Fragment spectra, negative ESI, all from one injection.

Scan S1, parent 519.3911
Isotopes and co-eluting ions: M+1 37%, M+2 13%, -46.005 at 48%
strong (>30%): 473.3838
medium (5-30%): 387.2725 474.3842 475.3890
Composition C28H55O8-; not identified further. A better scan would help confirm this. RT 9.6 min.
Annotated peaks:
  473.3838 = C27H53O6- (loss of CH2O2)

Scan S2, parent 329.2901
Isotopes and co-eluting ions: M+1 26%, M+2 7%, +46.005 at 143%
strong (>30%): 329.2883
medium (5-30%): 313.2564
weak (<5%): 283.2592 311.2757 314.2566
Best ion formula, uncertain: C19H38NO3-. What was isolated is the M+1 isotope of that ion. RT 9.7 min.

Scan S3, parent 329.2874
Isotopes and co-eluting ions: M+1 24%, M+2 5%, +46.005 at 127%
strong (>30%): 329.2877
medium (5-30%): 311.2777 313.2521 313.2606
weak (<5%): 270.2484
Best ion formula, uncertain: C20H41OS-. A better scan would help confirm this. RT 9.7 min.

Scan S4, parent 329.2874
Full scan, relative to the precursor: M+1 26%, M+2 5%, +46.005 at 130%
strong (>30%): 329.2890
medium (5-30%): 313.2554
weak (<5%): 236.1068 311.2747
Best ion formula, uncertain: C20H41OS-. A better scan would help confirm this. RT 9.8 min.

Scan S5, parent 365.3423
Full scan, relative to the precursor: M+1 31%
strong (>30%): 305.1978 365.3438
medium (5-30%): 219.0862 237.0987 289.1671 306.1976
Best ion formula, uncertain: C24H45O2-. RT 9.8 min.

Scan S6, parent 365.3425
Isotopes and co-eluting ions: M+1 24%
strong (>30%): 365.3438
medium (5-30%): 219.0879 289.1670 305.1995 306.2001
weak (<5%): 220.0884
Best ion formula, uncertain: C24H45O2-. RT 9.8 min.

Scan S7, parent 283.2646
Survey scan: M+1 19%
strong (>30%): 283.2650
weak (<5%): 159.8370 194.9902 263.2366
Composition C18H35O2-; not identified further. A better scan would help confirm this. RT 9.9 min.

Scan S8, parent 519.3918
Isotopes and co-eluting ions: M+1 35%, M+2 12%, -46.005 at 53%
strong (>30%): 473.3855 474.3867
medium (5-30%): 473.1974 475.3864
Best ion formula, uncertain: C28H55O8-. A better scan would help confirm this. RT 9.9 min.
Annotated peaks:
  473.3855 = C27H53O6- (loss of CH2O2)

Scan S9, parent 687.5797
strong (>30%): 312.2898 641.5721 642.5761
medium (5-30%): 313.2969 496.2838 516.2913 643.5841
Best ion formula, uncertain: C40H79O8-. A better scan would help confirm this. The spectrum may be mixed. RT 9.9 min.

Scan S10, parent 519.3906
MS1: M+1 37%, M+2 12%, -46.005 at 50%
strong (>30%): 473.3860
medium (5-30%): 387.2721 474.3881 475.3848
Best ion formula, uncertain: C28H55O8-. A better scan would help confirm this. RT 10.0 min.
Annotated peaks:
  473.3860 = C27H53O6- (loss of CH2O2)

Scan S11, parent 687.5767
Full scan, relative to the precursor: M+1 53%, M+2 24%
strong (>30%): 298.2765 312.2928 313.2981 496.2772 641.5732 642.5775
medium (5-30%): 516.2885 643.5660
Best ion formula, uncertain: C40H79O8-. A better scan would help confirm this. Some main peaks are unassigned, so the spectrum may be mixed. RT 10.0 min.

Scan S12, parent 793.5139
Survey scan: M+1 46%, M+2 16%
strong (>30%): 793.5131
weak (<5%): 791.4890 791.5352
Composition C41H77O12S-; not identified further. A better scan would help confirm this. RT 10.0 min.

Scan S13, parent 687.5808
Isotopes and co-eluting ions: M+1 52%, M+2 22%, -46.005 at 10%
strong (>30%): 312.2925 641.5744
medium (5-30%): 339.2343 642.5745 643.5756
Likely inorganic or metal-containing ion. RT 10.0 min.

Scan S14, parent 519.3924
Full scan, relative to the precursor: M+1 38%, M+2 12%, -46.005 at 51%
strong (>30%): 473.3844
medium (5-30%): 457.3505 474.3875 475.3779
Composition C28H55O8-; not identified further. A better scan would help confirm this. RT 10.0 min.
Annotated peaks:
  473.3844 = C27H53O6- (loss of CH2O2)

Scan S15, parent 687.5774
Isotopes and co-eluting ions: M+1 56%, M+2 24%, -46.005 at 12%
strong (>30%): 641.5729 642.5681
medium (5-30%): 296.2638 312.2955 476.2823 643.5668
Likely inorganic or metal-containing ion. RT 10.0 min.

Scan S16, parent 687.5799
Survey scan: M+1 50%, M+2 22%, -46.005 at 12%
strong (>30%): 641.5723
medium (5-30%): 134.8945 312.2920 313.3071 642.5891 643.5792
Best ion formula, uncertain: C40H79O8-. A better scan would help confirm this. RT 10.1 min.
Annotated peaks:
  641.5723 = C39H77O6- (loss of CH2O2)

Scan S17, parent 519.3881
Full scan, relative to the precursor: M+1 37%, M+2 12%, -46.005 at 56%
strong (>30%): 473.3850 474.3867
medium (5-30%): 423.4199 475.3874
Composition C28H55O8-; not identified further. A better scan would help confirm this. RT 10.1 min.
Annotated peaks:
  473.3850 = C27H53O6- (loss of CH2O2)

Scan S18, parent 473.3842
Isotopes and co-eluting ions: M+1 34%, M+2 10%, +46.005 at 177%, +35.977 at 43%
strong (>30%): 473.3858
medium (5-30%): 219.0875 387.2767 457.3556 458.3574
Best ion formula, uncertain: C27H53O6-. This ion alone may not settle the call. RT 10.1 min.
Annotated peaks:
  219.0875 = C9H15O6-
  387.2767 = C21H39O6- (loss of C6H14)
  457.3556 = C26H49O6- (loss of CH4)
  473.3858 = precursor

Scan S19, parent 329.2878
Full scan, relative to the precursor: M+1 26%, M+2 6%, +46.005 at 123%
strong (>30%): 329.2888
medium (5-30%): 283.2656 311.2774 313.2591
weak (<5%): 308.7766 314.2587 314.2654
Best ion formula, uncertain: C20H41OS-. A better scan would help confirm this. RT 10.2 min.

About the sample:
Organism or sample type: Asparagopsis taxiformis
Acquired on: Bruker timsTOF
Sample metadata: time: Summer; sampling year: 2023; material: gametophyte thalli; month: 6
Study: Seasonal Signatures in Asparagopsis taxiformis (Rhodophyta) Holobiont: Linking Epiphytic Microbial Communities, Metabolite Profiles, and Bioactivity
